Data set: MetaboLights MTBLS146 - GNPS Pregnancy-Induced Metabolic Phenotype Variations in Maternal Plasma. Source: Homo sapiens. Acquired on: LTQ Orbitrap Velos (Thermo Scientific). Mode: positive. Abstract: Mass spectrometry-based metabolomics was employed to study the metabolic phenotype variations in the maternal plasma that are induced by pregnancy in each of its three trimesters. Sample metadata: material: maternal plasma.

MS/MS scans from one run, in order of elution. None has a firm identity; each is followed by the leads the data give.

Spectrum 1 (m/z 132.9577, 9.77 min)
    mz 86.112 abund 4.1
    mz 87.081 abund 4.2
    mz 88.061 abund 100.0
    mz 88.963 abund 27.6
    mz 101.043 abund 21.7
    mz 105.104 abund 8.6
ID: Likely inorganic or metal-containing ion. This scan alone may not settle the call.

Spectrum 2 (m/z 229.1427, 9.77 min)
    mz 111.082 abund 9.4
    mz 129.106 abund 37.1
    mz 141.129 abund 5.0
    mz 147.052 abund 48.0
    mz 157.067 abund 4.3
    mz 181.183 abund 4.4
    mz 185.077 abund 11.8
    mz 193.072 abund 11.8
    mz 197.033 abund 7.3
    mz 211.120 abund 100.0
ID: Best ion formula, uncertain: C12H21O4+. This scan alone may not settle the call. Much of the strong signal is not assigned to this ion.

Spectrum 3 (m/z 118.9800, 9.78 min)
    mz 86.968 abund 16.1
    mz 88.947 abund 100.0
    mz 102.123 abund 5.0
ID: Likely inorganic or metal-containing ion.

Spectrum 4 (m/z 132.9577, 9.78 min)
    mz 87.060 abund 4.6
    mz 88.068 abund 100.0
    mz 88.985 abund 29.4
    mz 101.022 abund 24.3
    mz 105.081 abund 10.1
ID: Likely inorganic or metal-containing ion. This scan alone may not settle the call.

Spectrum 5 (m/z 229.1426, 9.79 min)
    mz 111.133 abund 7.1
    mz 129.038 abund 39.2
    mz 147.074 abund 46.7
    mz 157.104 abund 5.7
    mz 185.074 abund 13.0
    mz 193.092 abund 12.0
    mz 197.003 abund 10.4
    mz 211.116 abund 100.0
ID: Best ion formula, uncertain: C12H21O4+. This scan alone may not settle the call. Much of the strong signal is not assigned to this ion.

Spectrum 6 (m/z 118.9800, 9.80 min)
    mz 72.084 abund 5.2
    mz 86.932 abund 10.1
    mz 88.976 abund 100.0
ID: Likely inorganic or metal-containing ion. This scan alone may not settle the call.

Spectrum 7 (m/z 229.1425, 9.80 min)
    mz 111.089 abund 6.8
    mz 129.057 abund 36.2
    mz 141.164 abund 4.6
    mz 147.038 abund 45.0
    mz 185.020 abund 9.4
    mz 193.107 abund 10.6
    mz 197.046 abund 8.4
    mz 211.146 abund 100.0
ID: Best ion formula, uncertain: C12H21O4+. This scan alone may not settle the call. Much of the strong signal is not assigned to this ion.

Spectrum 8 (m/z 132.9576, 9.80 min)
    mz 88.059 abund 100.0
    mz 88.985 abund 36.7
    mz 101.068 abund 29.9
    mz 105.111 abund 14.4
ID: Likely inorganic or metal-containing ion. This scan alone may not settle the call.
